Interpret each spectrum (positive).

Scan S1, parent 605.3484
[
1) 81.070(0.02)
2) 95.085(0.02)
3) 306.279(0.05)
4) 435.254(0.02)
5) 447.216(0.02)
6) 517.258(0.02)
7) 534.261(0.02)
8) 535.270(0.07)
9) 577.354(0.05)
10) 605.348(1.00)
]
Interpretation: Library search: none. No confident formula. Losses from the precursor: CO to 577.354. Low-mass fragments fit 95.085 C7H11+, 81.070 C6H9+. It comes off at 5.7 min. Collision energy 30.

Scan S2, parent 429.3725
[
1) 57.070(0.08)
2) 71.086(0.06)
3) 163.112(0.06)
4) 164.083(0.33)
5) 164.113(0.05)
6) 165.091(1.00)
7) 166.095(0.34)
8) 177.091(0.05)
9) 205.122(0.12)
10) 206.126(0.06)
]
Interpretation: C29H49O2+; most likely C29H48O2 as [M+H]+. No structure assigned. Likely class: Prenol lipids. (p = 0.76). It comes off at 5.7 min. Collision energy 30.
Peaks:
  m/z 57.070 C4H9+
  m/z 71.086 C5H11+
  m/z 163.112 C11H15O+
  m/z 164.083 C10H12O2+•
  m/z 165.091 C10H13O2+
  m/z 177.091 C11H13O2+
  m/z 205.122 C13H17O2+
Ranked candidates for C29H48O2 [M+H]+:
  13% Cc1c(C)c2c(c(C)c1O)C=CC(C)(CCCC(C)CCCC(C)CCCC(C)C)O2
  3% C=C(C)C(CCC(C)CCCC(C)C)CCC1(C)CCc2c(C)c(O)c(C)c(C)c2O1
  84% other

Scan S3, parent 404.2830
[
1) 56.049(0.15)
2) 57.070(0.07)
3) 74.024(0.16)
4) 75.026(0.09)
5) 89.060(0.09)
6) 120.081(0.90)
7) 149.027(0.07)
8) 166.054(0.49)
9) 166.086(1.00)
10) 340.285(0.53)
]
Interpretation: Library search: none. Candidate ion formulas, none certain: C21H42NO4S+ 0.94. Top candidate: [M+H]+ of C21H41NO4S. Assuming C21H42NO4S+: main product ions: 340.285 C20H38NO3+, 166.086 C9H12NO2+, 166.054 C5H12NO3S+, 149.027 C5H9O3S+, 120.081 C8H10N+, 75.026 C3H7S+, 74.024 C2H4NO2+, 57.070 C4H9+, 56.049 C3H6N+. The spectrum may be mixed. It comes off at 5.7 min. Collision energy 30.

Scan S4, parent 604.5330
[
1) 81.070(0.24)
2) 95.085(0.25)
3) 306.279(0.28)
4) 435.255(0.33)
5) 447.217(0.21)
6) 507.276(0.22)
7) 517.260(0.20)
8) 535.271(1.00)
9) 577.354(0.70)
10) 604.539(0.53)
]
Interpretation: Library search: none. No confident formula. Low-mass fragments fit 95.085 C7H11+, 81.070 C6H9+. It comes off at 5.7 min. Collision energy 30.

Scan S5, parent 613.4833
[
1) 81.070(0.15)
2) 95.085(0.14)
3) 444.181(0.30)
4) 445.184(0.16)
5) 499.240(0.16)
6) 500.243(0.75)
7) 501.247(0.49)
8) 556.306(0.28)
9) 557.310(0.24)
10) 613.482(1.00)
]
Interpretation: The ion is C39H65O5+. This scan alone may not settle the call. Much of the strong signal is not assigned to this ion. It comes off at 5.7 min. Collision energy 30.

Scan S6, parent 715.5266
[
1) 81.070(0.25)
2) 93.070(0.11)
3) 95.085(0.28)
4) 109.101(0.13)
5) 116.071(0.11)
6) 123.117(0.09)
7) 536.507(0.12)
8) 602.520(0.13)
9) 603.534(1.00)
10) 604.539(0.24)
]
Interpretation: C40H76O8P+; most likely C40H75O8P as [M+H]+. No structure assigned. (p = 0.83). It comes off at 5.7 min. Collision energy 30.
Peaks:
  m/z 81.070 C6H9+
  m/z 93.070 C7H9+
  m/z 95.085 C7H11+
  m/z 109.101 C8H13+
  m/z 123.117 C9H15+
  m/z 603.534 C39H71O4+ (CH5O4P lost)
Ranked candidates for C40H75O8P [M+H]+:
  30% CCCCCC=CCC=CCCCCCCCC(=O)OC(COC(=O)CCCCCCCCCCCCCCCCC)COP(=O)(O)OC
  3% CCCCC=CCCCCCCCC(=O)OCC(COP(=O)(O)OC)OC(=O)CCCCCCCCCCCC=CCCCCCCCC
  67% other

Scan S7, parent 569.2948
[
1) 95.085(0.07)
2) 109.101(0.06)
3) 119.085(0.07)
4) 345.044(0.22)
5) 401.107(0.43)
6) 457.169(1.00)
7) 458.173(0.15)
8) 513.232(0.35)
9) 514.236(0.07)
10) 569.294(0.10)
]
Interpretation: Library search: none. Candidate ion formulas, none certain: C29H45O11+ 0.51. Top candidate: [M+H]+ of C29H44O11. Assuming C29H45O11+: main product ions: 513.232 C25H37O11+, 457.169 C21H29O11+, 401.107 C17H21O11+, 345.044 C13H13O11+, 119.085 C9H11+, 109.101 C8H13+, 95.085 C7H11+. Losses from the precursor: C4H8 to 513.232. It comes off at 5.7 min. Collision energy 30.

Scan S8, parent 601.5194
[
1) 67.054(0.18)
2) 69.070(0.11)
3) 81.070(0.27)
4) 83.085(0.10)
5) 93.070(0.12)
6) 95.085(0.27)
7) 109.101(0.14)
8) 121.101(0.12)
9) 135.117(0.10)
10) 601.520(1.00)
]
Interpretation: C39H69O4+; most likely C39H70O5 as [M+H-H2O]+. No structure assigned. Likely class: Glycerolipids. (p = 0.88). It comes off at 5.7 min. Collision energy 30.
Peaks:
  m/z 67.054 C5H7+
  m/z 69.070 C5H9+
  m/z 81.070 C6H9+
  m/z 83.085 C6H11+
  m/z 93.070 C7H9+
  m/z 95.085 C7H11+
  m/z 109.101 C8H13+
  m/z 121.101 C9H13+
  m/z 135.117 C10H15+
  m/z 601.520 C39H69O4+ precursor

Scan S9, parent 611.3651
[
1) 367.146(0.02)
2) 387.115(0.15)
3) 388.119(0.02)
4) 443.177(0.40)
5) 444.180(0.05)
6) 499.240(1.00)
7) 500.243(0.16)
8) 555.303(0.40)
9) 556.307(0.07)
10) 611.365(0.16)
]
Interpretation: Best ion formula, uncertain: C40H52O3P+. (p = 0.66). It comes off at 5.7 min. Collision energy 30.
Peaks:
  m/z 387.115 C24H20O3P+
  m/z 443.177 C28H28O3P+ (C12H24 lost)
  m/z 499.240 C32H36O3P+ (C8H16 lost)
  m/z 555.303 C36H44O3P+ (C4H8 lost)
  m/z 611.365 C40H52O3P+ precursor
Ranked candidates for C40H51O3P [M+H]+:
  10% CC(C)(C)c1ccc(OP(Oc2ccc(-c3ccccc3)cc2)Oc2ccc(C(C)(C)C)cc2C(C)(C)C)c(C(C)(C)C)c1 (in silico)
  90% other

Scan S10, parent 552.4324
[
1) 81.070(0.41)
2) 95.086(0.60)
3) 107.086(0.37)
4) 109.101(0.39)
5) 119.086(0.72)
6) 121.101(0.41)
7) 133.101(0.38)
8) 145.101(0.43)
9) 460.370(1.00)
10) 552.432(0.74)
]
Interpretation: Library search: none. No confident formula. Low-mass fragments fit 145.101 C11H13+, 133.101 C10H13+, 121.101 C9H13+, 119.086 C9H11+, 109.101 C8H13+, 107.086 C8H11+, 95.086 C7H11+, 81.070 C6H9+. It comes off at 5.7 min. Collision energy 30.

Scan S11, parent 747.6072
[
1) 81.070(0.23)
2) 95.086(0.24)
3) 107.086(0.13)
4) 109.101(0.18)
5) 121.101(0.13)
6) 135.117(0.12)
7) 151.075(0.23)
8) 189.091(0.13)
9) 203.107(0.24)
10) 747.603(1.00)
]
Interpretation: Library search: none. Candidate ion formulas, none certain: C53H79O2+ 0.82. Top candidate: [M+H]+ of C53H78O2. Assuming C53H79O2+: assigned ions: 203.107 C13H15O2+, 189.091 C12H13O2+, 151.075 C9H11O2+, 135.117 C10H15+, 121.101 C9H13+, 109.101 C8H13+, 107.086 C8H11+, 95.086 C7H11+, 81.070 C6H9+. It comes off at 5.7 min. Collision energy 30.

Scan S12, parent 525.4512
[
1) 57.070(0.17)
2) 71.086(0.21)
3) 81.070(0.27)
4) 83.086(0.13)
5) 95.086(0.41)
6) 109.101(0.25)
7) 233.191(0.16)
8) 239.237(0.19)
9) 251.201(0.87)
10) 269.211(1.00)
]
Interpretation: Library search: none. Candidate ion formulas, none certain: C32H61O5+ 0.87. Top candidate: [M+H]+ of C32H60O5. Assuming C32H61O5+: main product ions: 269.211 C16H29O3+, 251.201 C16H27O2+, 239.237 C16H31O+, 109.101 C8H13+, 95.086 C7H11+, 83.086 C6H11+, 81.070 C6H9+, 71.086 C5H11+, 57.070 C4H9+. It comes off at 5.7 min. Collision energy 30.

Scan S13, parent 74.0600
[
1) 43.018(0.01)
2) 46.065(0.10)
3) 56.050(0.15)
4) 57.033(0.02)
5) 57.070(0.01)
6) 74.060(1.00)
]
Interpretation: C3H8NO+; most likely C3H7NO as [M+H]+. No structure assigned. (p = 0.86) The spectrum may be mixed. It comes off at 5.7 min. Collision energy 30.
Peaks:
  m/z 43.018 C2H3O+ (CH5N lost)
  m/z 46.065 C2H8N+ (CO lost)
  m/z 56.050 C3H6N+ (H2O lost)
  m/z 57.033 C3H5O+ (NH3 lost)
  m/z 74.060 C3H8NO+ precursor
Ranked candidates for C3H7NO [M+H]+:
  37% Aminoacetone, CC(=O)CN
  9% Propanamide, CCC(N)=O
  3% 2-aminoprop-2-en-1-ol, C=C(N)CO
  51% other

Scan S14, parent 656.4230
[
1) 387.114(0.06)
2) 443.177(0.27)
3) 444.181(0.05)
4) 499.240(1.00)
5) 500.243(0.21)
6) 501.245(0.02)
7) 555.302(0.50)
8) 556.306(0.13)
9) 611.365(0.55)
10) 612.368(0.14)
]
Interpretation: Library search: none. Candidate ion formulas, none certain: C31H62NO13+ 0.10. Losses from the precursor: C2H7N to 611.365. It comes off at 5.7 min. Collision energy 30.

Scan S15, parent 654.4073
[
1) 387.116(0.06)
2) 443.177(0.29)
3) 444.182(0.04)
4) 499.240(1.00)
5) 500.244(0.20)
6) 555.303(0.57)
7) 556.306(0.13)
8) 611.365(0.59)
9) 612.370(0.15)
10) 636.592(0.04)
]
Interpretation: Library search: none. No confident formula. It comes off at 5.7 min. Collision energy 30.

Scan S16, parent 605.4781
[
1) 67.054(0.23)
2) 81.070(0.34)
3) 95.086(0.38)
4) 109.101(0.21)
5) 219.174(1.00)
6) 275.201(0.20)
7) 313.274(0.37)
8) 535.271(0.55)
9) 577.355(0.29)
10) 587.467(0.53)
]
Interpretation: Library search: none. No confident formula. Losses from the precursor: H2O to 587.467. Low-mass fragments fit 109.101 C8H13+, 95.086 C7H11+, 81.070 C6H9+, 67.054 C5H7+. The spectrum may be mixed. It comes off at 5.8 min. Collision energy 30.

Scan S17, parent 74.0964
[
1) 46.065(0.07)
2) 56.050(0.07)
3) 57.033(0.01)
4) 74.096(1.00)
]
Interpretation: The ion is C4H12N+. It comes off at 5.8 min. Collision energy 30.

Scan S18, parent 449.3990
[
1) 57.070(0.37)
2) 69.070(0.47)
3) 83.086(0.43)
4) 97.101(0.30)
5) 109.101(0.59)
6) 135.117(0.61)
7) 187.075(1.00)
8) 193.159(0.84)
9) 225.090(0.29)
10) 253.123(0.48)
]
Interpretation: C29H53O3+; most likely C29H52O3 as [M+H]+. No structure assigned. (p = 0.78) The spectrum may be mixed. It comes off at 5.8 min. Collision energy 30.
Peaks:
  m/z 57.070 C4H9+
  m/z 69.070 C5H9+
  m/z 83.086 C6H11+
  m/z 97.101 C7H13+
  m/z 109.101 C8H13+
  m/z 135.117 C10H15+
  m/z 193.159 C13H21O+

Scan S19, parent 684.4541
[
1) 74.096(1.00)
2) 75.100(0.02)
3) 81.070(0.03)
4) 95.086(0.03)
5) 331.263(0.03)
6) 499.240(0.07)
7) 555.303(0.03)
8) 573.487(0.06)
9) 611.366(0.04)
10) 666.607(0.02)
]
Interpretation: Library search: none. No confident formula. Low-mass fragments fit 74.096 C4H12N+. It comes off at 5.8 min. Collision energy 30.

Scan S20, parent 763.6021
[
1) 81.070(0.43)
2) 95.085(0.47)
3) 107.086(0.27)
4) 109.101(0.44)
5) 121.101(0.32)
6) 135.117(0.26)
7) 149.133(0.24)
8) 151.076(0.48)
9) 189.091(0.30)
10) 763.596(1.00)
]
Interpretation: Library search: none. No confident formula. Low-mass fragments fit 151.076 C9H11O2+, 149.133 C11H17+, 135.117 C10H15+, 121.101 C9H13+, 109.101 C8H13+, 107.086 C8H11+, 95.085 C7H11+, 81.070 C6H9+. It comes off at 5.8 min. Collision energy 30.

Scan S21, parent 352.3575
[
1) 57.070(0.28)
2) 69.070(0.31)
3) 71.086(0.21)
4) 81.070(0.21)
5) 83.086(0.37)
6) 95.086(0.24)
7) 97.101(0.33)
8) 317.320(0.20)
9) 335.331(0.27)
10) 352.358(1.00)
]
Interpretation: C23H46NO+; most likely C23H45NO as [M+H]+. No structure assigned. Likely class: Fatty Acyls. (p = 0.92). It comes off at 5.8 min. Collision energy 30.
Peaks:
  m/z 57.070 C4H9+
  m/z 69.070 C5H9+
  m/z 71.086 C5H11+
  m/z 81.070 C6H9+
  m/z 83.086 C6H11+
  m/z 95.086 C7H11+
  m/z 97.101 C7H13+
  m/z 317.320 C23H41+ (H2O + NH3 lost)
  m/z 335.331 C23H43O+ (NH3 lost)
  m/z 352.358 C23H46NO+ precursor

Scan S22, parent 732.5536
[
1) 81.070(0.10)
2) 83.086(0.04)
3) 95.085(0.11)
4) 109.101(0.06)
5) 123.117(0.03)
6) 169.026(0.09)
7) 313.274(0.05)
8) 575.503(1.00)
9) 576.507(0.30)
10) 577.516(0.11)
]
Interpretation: Best ion formula, uncertain: C40H79NO8P+. (p = 0.59). It comes off at 5.8 min. Collision energy 30.
Peaks:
  m/z 81.070 C6H9+
  m/z 83.086 C6H11+
  m/z 95.085 C7H11+
  m/z 109.101 C8H13+
  m/z 169.026 C4H10O5P+
  m/z 313.274 C19H37O3+
  m/z 575.503 C37H67O4+ (C3H12NO4P lost)

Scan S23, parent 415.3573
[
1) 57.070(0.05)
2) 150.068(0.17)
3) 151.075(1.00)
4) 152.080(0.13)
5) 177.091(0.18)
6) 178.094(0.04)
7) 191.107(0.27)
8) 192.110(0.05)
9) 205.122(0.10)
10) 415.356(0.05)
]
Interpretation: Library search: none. No confident formula. Low-mass fragments fit 151.075 C9H11O2+, 57.070 C4H9+. It comes off at 5.8 min. Collision energy 30.

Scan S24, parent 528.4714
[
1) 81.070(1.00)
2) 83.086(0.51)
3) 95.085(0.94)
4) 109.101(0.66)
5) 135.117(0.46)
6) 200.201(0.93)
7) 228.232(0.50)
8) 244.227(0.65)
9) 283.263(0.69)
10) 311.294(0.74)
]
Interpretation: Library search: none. No confident formula. Low-mass fragments fit 135.117 C10H15+, 109.101 C8H13+, 95.085 C7H11+, 83.086 C6H11+, 81.070 C6H9+. It comes off at 5.8 min. Collision energy 30.

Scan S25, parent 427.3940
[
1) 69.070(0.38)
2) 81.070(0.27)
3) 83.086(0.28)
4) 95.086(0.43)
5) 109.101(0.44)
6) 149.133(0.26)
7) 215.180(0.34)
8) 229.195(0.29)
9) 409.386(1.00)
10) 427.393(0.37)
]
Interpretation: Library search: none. No confident formula. Low-mass fragments fit 149.133 C11H17+, 109.101 C8H13+, 95.086 C7H11+, 83.086 C6H11+, 81.070 C6H9+, 69.070 C5H9+. It comes off at 5.8 min. Collision energy 30.

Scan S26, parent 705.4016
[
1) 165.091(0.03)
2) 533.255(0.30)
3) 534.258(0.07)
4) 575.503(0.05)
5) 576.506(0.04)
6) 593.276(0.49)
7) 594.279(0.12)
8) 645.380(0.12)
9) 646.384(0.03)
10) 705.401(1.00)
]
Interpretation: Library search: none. No confident formula. Losses from the precursor: C2H4O2 to 645.380. Low-mass fragments fit 165.091 C10H13O2+. It comes off at 5.8 min. Collision energy 30.

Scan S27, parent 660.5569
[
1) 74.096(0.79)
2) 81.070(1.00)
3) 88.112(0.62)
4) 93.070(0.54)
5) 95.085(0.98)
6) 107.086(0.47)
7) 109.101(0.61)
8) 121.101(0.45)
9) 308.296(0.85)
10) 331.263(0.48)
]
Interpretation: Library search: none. Candidate ion formulas, none certain: C41H74NO5+ 0.78. Assuming C41H74NO5+: main product ions: 331.263 C22H35O2+, 308.296 C20H38NO+, 121.101 C9H13+, 109.101 C8H13+, 107.086 C8H11+, 95.085 C7H11+, 93.070 C7H9+, 81.070 C6H9+. It comes off at 5.8 min. Collision energy 30.

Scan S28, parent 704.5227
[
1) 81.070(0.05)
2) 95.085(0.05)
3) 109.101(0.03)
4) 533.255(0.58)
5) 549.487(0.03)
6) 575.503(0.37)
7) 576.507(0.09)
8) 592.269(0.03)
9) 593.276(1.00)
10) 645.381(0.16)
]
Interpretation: Best ion formula, uncertain: C38H75NO8P+. Much of the strong signal is not assigned to this ion. It comes off at 5.8 min. Collision energy 30.

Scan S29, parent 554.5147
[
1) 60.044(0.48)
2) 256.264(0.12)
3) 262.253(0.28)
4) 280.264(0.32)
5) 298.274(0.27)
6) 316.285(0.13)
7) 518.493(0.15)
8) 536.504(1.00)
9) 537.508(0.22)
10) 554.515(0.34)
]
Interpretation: Tentatively the lipid Cer 34:1;O3 (C34H67NO4, [M+H]+). (p = 0.64). It comes off at 5.8 min. Collision energy 30.
Peaks:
  m/z 60.044 C2H6NO+
  m/z 256.264 C16H34NO+
  m/z 262.253 C18H32N+
  m/z 280.264 C18H34NO+
  m/z 298.274 C18H36NO2+
  m/z 316.285 C18H38NO3+
  m/z 518.493 C34H64NO2+ (2 H2O lost)
  m/z 536.504 C34H66NO3+ (H2O lost)
  m/z 554.515 C34H68NO4+ precursor

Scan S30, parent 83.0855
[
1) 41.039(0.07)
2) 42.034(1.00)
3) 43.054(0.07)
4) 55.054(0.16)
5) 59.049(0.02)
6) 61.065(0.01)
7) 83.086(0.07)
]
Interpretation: The ion is C6H11+. Much of the strong signal is not assigned to this ion. It comes off at 5.8 min. Collision energy 30.

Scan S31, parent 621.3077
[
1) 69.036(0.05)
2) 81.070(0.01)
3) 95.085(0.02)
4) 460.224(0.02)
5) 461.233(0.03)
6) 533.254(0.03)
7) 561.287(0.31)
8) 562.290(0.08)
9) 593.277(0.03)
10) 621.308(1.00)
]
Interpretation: C37H41N4O5+; most likely C37H40N4O5 as [M+H]+. No structure assigned. Likely class: Tetrapyrroles and derivatives. (p = 0.76) The spectrum may be mixed. It comes off at 5.9 min. Collision energy 30.
Peaks:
  m/z 81.070 C6H9+
  m/z 95.085 C7H11+
  m/z 533.254 C33H33N4O3+ (C4H8O2 lost)
  m/z 561.287 C35H37N4O3+ (C2H4O2 lost)
  m/z 593.277 C35H37N4O5+ (C2H4 lost)
  m/z 621.308 C37H41N4O5+ precursor
Ranked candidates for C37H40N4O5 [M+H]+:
  7% C=Cc1c(C)c2cc3nc(c4c5[nH]c(cc6nc(cc1[nH]2)C(C)=C6CC)c(C)c5C(=C)C4(O)C(=O)OC)C(CCC(=O)OCC)C3
  6% CCC1=C(C)C2=NC1=CC1=C(C)C3=C(O)CC(=C4NC(=CC5=NC(=C2)C(C=CCOC(C)=O)=C5C)C(C)C4CCC(=O)OC)C3=N1
  87% other

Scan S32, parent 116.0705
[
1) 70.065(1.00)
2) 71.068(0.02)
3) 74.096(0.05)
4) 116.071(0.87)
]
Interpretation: C5H10NO2+; most likely C5H9NO2 as [M+H]+. No structure assigned. Likely class: Carboxylic acids and derivatives. (p = 0.77). It comes off at 5.9 min. Collision energy 30.
Peaks:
  m/z 70.065 C4H8N+ (CH2O2 lost)
  m/z 116.071 C5H10NO2+ precursor
Ranked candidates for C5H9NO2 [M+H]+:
  34% Proline, O=C(O)C1CCCN1
  4% Allylglycine, C=CCC(N)C(=O)O
  3% 2-amino-3-methylbut-3-enoic acid, C=C(C)C(N)C(=O)O
  59% other

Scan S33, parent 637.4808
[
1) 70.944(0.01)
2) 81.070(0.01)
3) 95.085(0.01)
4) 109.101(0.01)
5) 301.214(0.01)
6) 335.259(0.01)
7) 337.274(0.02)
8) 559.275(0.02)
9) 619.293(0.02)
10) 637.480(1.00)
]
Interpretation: The ion is C39H66NaO5+. Likely class: Glycerolipids. Another ion of the same compound would help confirm this. (p = 0.97). It comes off at 5.9 min. Collision energy 30.
Peaks:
  m/z 81.070 C6H9+
  m/z 95.085 C7H11+
  m/z 109.101 C8H13+
  m/z 301.214 C18H30NaO2+
  m/z 335.259 C21H35O3+
  m/z 337.274 C21H37O3+
  m/z 637.480 C39H66NaO5+ precursor

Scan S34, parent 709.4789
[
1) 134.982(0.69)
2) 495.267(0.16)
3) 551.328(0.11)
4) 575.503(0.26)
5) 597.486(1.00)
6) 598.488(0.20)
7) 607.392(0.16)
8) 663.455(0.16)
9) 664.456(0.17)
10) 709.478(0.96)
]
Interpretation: The ion is C38H71NaO8P+. It comes off at 5.9 min. Collision energy 30.

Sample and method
Source: Medicago sativa (alfalfa silage)
Acquired on: Thermo Orbitrap Exploris 120
Study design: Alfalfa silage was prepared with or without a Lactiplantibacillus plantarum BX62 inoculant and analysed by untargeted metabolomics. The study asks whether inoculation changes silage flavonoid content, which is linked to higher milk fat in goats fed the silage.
Treatment: no inoculation (water spray control)
Method: positive mode
Material: alfalfa silage
Sample metadata: chromatography: Reversed phase; Phenomenex Kinetex HILIC (50 x 2.1 mm, 2.6 μm); sample source: CK Silage
Title: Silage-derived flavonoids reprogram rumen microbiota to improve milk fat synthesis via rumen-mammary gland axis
